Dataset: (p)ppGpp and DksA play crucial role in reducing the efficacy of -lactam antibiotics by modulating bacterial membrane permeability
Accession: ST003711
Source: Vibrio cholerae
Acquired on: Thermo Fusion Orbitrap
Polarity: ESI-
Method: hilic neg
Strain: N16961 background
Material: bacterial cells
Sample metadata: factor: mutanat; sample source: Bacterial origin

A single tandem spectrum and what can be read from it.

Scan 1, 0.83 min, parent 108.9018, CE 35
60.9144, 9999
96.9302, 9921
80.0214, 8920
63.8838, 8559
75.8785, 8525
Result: Reads as inorganic or metal-containing ion. Estimated probability 0.65.
